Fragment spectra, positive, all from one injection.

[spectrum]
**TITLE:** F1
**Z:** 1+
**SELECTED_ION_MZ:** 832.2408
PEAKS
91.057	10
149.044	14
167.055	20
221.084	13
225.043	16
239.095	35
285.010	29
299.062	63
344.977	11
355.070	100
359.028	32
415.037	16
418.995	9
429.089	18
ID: Likely siloxane background ion. Estimated probability 0.95. It comes off at 0.4 min.

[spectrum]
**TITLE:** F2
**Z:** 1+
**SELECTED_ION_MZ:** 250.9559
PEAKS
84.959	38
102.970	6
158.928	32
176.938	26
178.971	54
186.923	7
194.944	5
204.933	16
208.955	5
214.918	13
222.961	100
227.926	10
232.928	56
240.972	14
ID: Likely inorganic or metal-containing ion. Estimated probability 0.80. It comes off at 0.5 min.

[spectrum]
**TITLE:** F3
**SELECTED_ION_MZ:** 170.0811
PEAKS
55.934	32
82.065	25 "C5H8N+ loss of C3H4O3"
92.049	19 "C6H6N+ loss of C2H6O3"
93.057	31 "C6H7N+•"
105.955	21
110.060	38 "C6H8NO+ loss of C2H4O2"
111.044	24 "C6H7O2+ loss of C2H5NO"
114.971	100
123.966	20
128.070	43 "C6H10NO2+ loss of C2H2O"
128.951	24
128.971	23
146.982	36
170.081	31 "precursor"
ID: Ion formula probably C8H12NO3+. Estimated probability 0.76. It comes off at 0.1 min.

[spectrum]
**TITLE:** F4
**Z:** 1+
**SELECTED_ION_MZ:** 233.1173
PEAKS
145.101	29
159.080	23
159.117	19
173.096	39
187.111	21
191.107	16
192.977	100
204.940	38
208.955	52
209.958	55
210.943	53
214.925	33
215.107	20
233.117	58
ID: Ion formula probably C14H17O3+. It comes off at 0.5 min.

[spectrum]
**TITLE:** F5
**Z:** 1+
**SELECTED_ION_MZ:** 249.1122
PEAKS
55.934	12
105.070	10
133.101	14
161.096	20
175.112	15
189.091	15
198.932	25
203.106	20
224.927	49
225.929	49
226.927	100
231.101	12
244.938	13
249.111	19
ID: Ion formula probably C14H17O4+. Some main peaks are unassigned, so the spectrum may be mixed. It comes off at 0.4 min.

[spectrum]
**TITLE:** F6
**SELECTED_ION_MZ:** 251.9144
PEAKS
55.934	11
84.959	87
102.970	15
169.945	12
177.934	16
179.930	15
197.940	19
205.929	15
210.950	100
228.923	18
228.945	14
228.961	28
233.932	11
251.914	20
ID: Likely inorganic or metal-containing ion. Estimated probability 0.80. It comes off at 0.5 min.

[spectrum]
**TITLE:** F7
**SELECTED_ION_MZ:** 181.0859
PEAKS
54.947	22
79.054	26 "C6H7+"
88.952	15
91.054	15 "C7H7+ loss of C3H6O3"
93.070	38 "C7H9+ loss of C3H4O3"
107.085	22 "C8H11+ loss of C2H2O3"
111.968	100
116.972	24
121.064	26 "C8H9O+ loss of C2H4O2"
121.101	27
129.979	41
135.080	34 "C9H11O+ loss of CH2O2"
164.070	15
181.086	42 "precursor"
ID: Ion formula probably C10H13O3+. Estimated probability 0.77. It comes off at 0.1 min.

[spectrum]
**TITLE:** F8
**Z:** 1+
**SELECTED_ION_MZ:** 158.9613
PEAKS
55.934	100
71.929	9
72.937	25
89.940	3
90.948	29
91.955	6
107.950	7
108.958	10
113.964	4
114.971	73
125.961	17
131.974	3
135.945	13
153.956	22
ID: Likely inorganic or metal-containing ion. Estimated probability 0.80. It comes off at 0.4 min.

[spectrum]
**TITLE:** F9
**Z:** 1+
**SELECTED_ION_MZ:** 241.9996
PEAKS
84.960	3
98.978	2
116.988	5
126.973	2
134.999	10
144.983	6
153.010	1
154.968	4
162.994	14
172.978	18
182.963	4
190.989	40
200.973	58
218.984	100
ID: Likely inorganic or metal-containing ion. Estimated probability 0.80. It comes off at 0.5 min.

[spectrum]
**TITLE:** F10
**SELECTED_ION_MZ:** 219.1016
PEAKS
105.070	12 "C8H9+"
117.070	13 "C9H9+"
119.085	17 "C9H11+"
121.101	22 "C9H13+ loss of C4H2O3"
131.085	22 "C10H11+ loss of C3H4O3"
133.101	14 "C10H13+ loss of C3H2O3"
145.101	19 "C11H13+ loss of C2H2O3"
149.096	13 "C10H13O+ loss of C3H2O2"
159.080	23 "C11H11O+ loss of C2H4O2"
159.117	20
173.096	22 "C12H13O+ loss of CH2O2"
173.132	13
203.143	100
219.101	53 "precursor"
ID: Composition C13H15O3+; not identified further. Estimated probability 1.00. It comes off at 0.2 min.

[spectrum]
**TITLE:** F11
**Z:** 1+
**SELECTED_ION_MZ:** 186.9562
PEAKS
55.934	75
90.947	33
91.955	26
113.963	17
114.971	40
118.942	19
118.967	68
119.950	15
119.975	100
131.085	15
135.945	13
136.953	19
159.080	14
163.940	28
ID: Likely inorganic or metal-containing ion. Estimated probability 0.80. It comes off at 0.2 min.

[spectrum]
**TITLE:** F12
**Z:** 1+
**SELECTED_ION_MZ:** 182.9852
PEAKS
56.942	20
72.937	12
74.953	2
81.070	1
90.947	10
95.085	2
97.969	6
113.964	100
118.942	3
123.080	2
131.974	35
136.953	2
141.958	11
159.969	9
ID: Likely inorganic or metal-containing ion. Estimated probability 0.80. It comes off at 0.0 min.

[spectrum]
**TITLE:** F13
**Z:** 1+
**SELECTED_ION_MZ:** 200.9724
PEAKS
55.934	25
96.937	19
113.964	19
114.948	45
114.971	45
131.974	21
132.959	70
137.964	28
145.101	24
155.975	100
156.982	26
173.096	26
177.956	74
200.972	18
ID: Likely inorganic or metal-containing ion. Estimated probability 0.80. It comes off at 0.3 min.

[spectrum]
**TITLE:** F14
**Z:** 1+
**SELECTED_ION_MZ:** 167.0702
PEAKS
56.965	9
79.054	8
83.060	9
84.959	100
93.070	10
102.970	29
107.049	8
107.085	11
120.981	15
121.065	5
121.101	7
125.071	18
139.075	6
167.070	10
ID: Likely formula C9H10O3 ([M+H]+, ion C9H11O3+). Some main peaks are unassigned, so the spectrum may be mixed. It comes off at 0.4 min.

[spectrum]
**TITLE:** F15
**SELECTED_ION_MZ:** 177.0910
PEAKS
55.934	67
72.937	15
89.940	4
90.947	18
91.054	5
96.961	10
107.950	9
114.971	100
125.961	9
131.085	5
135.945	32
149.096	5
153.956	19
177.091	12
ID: Composition C11H13O2+; not identified further. This ion alone may not settle the call. Some main peaks are unassigned, so the spectrum may be mixed. It comes off at 0.1 min.

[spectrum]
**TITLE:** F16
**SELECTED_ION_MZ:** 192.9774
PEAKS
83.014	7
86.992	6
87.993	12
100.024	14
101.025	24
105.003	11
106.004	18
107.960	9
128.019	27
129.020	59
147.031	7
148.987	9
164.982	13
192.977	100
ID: Neutral losses: CO to 164.982, CO2 to 148.987. It comes off at 0.5 min.

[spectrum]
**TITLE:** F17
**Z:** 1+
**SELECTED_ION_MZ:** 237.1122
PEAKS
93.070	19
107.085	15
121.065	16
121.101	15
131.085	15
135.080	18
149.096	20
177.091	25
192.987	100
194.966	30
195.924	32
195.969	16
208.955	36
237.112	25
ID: Ion formula probably C13H17O4+. It comes off at 0.4 min.

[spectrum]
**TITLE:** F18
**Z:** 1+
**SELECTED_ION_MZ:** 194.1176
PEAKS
58.065	23 "C3H8N+"
67.946	8
105.033	6 "C7H5O+ loss of C4H11NO"
107.049	15 "C7H7O+ loss of C4H9NO"
118.954	3
119.962	3
135.044	100 "C8H7O2+ loss of C3H9N"
142.978	22
147.957	6
148.075	3
170.973	16
176.070	3
176.107	4 "C11H14NO+ loss of H2O"
194.117	87 "precursor"
ID: Likely formula C11H16NO2 ([M]+, ion C11H16NO2+). Estimated probability 0.81. It comes off at 0.0 min.
Structure candidates for C11H16NO2 [M]+, most likely first: (4-carboxyphenyl)methyl-trimethylazanium, C[N+](C)(C)Cc1ccc(C(=O)O)cc1 0.54 | (3-carboxyphenyl)methyl-trimethylazanium, C[N+](C)(C)Cc1cccc(C(=O)O)c1 0.06 | not listed 0.40

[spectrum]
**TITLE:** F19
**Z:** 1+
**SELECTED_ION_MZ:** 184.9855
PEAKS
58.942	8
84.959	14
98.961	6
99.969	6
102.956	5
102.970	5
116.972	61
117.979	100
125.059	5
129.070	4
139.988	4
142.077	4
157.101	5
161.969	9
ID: Likely inorganic or metal-containing ion. Estimated probability 0.80. It comes off at 0.1 min.

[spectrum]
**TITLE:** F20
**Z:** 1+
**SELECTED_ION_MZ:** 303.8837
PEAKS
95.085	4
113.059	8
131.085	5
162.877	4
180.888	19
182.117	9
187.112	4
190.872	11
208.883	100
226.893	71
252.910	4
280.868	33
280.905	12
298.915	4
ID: Likely inorganic or metal-containing ion. Estimated probability 0.80. It comes off at 0.1 min.

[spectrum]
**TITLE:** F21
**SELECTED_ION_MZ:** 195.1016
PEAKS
79.054	14 "C6H7+"
89.059	20
91.054	14 "C7H7+"
93.070	22 "C7H9+"
107.085	18 "C8H11+ loss of C3H4O3"
110.071	12
114.971	14
121.064	13 "C8H9O+ loss of C3H6O2"
135.044	20 "C8H7O2+ loss of C3H8O"
135.080	23 "C9H11O+ loss of C2H4O2"
136.047	27
138.066	100
149.096	19 "C10H13O+ loss of CH2O2"
195.101	28 "precursor"
ID: Likely formula C11H14O3 ([M+H]+, ion C11H15O3+). Estimated probability 0.86. It comes off at 0.2 min.

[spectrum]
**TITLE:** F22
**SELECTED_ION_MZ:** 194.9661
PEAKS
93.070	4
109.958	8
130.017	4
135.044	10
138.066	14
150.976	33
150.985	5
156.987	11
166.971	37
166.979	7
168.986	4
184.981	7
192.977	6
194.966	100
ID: Neutral losses: CO to 166.971, CO2 to 150.976. It comes off at 0.5 min.

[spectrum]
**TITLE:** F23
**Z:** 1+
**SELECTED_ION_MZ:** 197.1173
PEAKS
81.070	38 "C6H9+"
93.070	31 "C7H9+"
95.085	34 "C7H11+"
105.070	50 "C8H9+ loss of C3H8O3"
107.085	51 "C8H11+ loss of C3H6O3"
109.065	41 "C7H9O+ loss of C4H8O2"
119.085	34 "C9H11+ loss of C2H6O3"
123.080	31 "C8H11O+ loss of C3H6O2"
133.101	65 "C10H13+ loss of CH2O2 + H2O"
137.059	46 "C8H9O2+ loss of C3H8O"
137.096	32 "C9H13O+ loss of C2H4O2"
151.075	33 "C9H11O2+ loss of C2H6O"
179.106	100 "C11H15O2+ loss of H2O"
197.117	63 "precursor"
ID: [M+H]+ of C11H16O3; probably Loliolide, CC1(C)CC(O)CC2(C)OC(=O)C=C12 or a near isomer. Likely class: Benzofurans. Estimated probability 0.76. It comes off at 0.2 min.
Structure candidates for C11H16O3 [M+H]+, most likely first: Loliolide, CC1(C)CC(O)CC2(C)OC(=O)C=C12 0.40 | not listed 0.60

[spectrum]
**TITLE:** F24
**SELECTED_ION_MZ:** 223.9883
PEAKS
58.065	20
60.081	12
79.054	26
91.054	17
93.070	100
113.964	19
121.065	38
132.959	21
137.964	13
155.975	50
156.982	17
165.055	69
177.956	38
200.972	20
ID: Likely inorganic or metal-containing ion. Estimated probability 0.80. It comes off at 0.1 min.

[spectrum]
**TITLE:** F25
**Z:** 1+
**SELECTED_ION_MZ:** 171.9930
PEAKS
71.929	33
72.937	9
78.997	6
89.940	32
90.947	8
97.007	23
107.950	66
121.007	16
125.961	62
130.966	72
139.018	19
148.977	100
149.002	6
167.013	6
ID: Reads as iron adduct ion (FeC4H8N2O2+). Estimated probability 0.90. It comes off at 0.4 min.

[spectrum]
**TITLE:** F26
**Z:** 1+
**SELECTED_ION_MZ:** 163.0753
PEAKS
55.054	27 "C4H7+"
57.070	70
79.054	38 "C6H7+ loss of C4H4O2"
89.060	27
91.054	38 "C7H7+ loss of C3H4O2"
93.070	34 "C7H9+ loss of C3H2O2"
105.033	46 "C7H5O+ loss of C3H6O"
105.070	29 "C8H9+ loss of C2H2O2"
107.085	53 "C8H11+ loss of C2O2"
117.070	35 "C9H9+ loss of CH2O2"
135.080	48 "C9H11O+ loss of CO"
145.065	24 "C10H9O+ loss of H2O"
145.101	22
163.075	100 "precursor"
ID: Composition C10H11O2+; not identified further. Estimated probability 1.00. It comes off at 0.1 min.

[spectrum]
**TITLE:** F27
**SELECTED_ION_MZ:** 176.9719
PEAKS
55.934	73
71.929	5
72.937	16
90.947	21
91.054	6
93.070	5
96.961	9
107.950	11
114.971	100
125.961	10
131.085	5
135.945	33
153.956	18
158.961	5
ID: Likely inorganic or metal-containing ion. Estimated probability 0.80. It comes off at 0.2 min.

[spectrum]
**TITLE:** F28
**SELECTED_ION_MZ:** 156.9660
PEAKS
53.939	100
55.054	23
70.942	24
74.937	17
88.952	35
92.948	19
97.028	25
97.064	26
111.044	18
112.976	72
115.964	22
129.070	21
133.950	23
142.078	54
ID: Neutral losses: CO2 to 112.976. It comes off at 0.3 min.

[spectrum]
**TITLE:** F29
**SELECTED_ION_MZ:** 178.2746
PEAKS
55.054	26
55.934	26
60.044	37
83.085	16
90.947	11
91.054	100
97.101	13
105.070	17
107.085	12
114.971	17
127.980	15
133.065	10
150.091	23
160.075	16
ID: Not annotated. It comes off at 0.3 min.

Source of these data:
Mass spectrometer: Orbitrap Fusion Lumos
Study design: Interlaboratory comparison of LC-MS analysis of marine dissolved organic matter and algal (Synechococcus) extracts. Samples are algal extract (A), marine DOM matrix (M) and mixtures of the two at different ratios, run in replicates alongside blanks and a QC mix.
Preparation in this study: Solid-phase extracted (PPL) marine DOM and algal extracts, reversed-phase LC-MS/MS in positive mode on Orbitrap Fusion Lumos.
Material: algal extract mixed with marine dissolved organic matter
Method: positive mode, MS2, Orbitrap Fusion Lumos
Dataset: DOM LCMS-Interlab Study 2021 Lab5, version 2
